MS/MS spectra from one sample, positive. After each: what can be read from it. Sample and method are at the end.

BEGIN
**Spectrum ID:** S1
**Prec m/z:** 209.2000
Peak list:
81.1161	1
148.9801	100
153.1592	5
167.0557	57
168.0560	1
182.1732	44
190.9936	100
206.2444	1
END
Reads as siloxane background ion. This scan alone may not settle the call. RT 33.4 min.

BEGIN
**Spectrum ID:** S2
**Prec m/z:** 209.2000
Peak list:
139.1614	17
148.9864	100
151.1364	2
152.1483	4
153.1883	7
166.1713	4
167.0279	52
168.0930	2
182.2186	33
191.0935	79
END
Best ion formula, uncertain: C13H25N2+. This scan alone may not settle the call. Some main peaks are unassigned, so the spectrum may be mixed. RT 32.2 min.

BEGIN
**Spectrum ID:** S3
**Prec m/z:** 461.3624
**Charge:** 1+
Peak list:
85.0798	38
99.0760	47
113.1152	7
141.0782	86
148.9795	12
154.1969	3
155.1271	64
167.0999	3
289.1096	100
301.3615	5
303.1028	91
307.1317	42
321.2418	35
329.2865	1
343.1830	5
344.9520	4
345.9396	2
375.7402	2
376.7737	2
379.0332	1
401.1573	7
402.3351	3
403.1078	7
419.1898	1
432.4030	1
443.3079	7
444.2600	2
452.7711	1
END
Best ion formula, uncertain: C29H49O4+. Another ion of the same compound would help confirm this. Some main peaks are unassigned, so the spectrum may be mixed. RT 33.2 min.

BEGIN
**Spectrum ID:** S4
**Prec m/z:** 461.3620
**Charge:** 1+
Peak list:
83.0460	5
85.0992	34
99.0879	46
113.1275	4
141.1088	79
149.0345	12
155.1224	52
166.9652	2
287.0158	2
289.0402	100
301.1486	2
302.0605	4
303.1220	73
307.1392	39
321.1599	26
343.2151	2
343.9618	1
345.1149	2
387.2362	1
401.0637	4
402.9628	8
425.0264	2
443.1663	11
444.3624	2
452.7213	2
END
Best ion formula, uncertain: C29H49O4+. Another ion of the same compound would help confirm this. Some main peaks are unassigned, so the spectrum may be mixed. RT 32.2 min.

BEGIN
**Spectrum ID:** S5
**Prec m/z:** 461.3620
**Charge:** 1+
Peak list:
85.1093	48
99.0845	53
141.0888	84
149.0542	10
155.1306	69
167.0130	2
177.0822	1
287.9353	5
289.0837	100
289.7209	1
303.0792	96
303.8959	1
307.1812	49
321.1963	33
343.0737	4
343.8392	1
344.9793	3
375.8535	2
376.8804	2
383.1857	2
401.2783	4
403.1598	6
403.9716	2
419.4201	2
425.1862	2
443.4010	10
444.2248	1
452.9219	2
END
Best ion formula, uncertain: C29H49O4+. Another ion of the same compound would help confirm this. Some main peaks are unassigned, so the spectrum may be mixed. RT 32.5 min.

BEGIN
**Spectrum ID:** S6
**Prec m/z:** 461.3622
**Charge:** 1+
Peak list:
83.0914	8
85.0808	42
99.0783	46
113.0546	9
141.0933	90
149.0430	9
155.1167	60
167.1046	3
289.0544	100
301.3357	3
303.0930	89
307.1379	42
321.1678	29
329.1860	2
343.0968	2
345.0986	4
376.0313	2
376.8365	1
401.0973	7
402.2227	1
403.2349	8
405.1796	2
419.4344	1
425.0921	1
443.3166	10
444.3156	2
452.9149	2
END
Best ion formula, uncertain: C29H49O4+. Another ion of the same compound would help confirm this. Some main peaks are unassigned, so the spectrum may be mixed. RT 32.9 min.

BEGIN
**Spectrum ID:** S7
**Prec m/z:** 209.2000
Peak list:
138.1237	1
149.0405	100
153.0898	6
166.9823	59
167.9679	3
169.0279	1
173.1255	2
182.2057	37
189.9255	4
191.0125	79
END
Reads as siloxane background ion. This scan alone may not settle the call. RT 32.8 min.

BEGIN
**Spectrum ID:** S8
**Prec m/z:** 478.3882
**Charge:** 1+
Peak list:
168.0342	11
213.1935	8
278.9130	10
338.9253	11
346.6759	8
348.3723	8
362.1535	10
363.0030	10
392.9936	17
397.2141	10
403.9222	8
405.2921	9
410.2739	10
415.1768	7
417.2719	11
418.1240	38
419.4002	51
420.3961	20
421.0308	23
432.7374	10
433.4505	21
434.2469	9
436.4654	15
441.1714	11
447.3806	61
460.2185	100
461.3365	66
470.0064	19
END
Best ion formula, uncertain: C29H52NO4+. This scan alone may not settle the call. Some main peaks are unassigned, so the spectrum may be mixed. RT 32.3 min.

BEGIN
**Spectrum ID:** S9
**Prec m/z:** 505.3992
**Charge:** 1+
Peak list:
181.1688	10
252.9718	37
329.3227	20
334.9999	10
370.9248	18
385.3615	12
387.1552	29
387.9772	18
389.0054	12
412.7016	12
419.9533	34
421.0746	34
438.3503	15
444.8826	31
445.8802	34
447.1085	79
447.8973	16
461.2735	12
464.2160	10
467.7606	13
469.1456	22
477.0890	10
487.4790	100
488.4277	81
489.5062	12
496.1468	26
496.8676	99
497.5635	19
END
Best ion formula, uncertain: C30H53N2O4+. This scan alone may not settle the call. Some main peaks are unassigned, so the spectrum may be mixed. RT 32.1 min.

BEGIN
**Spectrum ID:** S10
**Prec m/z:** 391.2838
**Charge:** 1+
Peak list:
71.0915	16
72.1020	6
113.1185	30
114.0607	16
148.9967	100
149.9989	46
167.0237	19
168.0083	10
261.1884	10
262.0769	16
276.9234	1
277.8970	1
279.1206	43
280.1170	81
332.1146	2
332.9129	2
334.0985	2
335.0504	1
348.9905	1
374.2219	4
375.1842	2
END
Best ion formula, uncertain: C24H39O4+. This scan alone may not settle the call. Some main peaks are unassigned, so the spectrum may be mixed. RT 33.0 min.

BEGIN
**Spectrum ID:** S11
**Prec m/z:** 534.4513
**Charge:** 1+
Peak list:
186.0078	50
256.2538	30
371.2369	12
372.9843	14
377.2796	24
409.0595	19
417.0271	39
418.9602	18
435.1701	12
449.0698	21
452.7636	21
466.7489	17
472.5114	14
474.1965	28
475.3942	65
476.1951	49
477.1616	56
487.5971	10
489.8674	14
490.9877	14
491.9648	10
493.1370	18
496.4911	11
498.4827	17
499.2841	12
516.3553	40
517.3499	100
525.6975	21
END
Best ion formula, uncertain: C33H60NO4+. This scan alone may not settle the call. Some main peaks are unassigned, so the spectrum may be mixed. RT 33.3 min.

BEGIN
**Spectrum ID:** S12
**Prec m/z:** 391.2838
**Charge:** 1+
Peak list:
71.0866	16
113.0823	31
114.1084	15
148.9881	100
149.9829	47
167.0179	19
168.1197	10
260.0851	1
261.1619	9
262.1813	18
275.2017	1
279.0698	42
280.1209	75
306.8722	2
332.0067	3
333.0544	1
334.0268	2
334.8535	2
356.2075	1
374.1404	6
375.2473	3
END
Best ion formula, uncertain: C24H39O4+. This scan alone may not settle the call. Some main peaks are unassigned, so the spectrum may be mixed. RT 33.3 min.

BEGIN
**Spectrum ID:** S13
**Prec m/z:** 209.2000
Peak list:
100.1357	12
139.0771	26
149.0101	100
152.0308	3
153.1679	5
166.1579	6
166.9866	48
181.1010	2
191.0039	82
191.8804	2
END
Best ion formula, uncertain: C13H25N2+. This scan alone may not settle the call. Some main peaks are unassigned, so the spectrum may be mixed. RT 32.9 min.

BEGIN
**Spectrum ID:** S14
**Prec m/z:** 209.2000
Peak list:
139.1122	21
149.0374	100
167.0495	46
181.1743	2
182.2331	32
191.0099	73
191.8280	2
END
Reads as siloxane background ion. This scan alone may not settle the call. RT 33.3 min.

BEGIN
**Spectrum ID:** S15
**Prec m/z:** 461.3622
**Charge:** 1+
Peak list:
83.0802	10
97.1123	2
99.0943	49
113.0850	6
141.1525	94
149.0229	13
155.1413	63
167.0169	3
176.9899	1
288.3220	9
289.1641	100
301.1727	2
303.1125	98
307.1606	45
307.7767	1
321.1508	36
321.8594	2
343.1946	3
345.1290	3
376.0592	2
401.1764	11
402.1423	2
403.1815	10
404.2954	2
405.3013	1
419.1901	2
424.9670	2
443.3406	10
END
Best ion formula, uncertain: C29H49O4+. Another ion of the same compound would help confirm this. Some main peaks are unassigned, so the spectrum may be mixed. RT 33.1 min.

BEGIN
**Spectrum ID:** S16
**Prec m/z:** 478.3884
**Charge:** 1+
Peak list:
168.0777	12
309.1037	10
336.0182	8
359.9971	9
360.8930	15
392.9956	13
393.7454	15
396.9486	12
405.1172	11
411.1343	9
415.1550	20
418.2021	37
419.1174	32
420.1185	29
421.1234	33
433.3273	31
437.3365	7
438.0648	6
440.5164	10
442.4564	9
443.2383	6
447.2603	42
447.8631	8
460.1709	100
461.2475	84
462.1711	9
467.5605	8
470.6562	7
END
Best ion formula, uncertain: C29H52NO4+. Some main peaks are unassigned, so the spectrum may be mixed. RT 32.6 min.

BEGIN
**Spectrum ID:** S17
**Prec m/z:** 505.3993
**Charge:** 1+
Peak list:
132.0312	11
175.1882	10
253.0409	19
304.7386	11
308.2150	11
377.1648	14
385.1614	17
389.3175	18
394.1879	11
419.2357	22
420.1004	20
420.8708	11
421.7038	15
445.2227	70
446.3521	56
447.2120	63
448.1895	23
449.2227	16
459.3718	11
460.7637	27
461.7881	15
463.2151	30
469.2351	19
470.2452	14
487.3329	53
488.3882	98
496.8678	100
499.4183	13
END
Best ion formula, uncertain: C30H53N2O4+. This scan alone may not settle the call. Some main peaks are unassigned, so the spectrum may be mixed. RT 33.8 min.

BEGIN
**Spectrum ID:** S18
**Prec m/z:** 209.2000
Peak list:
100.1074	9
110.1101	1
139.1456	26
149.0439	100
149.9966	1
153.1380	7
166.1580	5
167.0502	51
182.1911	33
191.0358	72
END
Best ion formula, uncertain: C13H25N2+. This spectrum alone may not be enough to confirm it. Some main peaks are unassigned, so the spectrum may be mixed. RT 32.1 min.

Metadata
Species: Homo sapiens
Acquired on: LTQ Velos ETD
This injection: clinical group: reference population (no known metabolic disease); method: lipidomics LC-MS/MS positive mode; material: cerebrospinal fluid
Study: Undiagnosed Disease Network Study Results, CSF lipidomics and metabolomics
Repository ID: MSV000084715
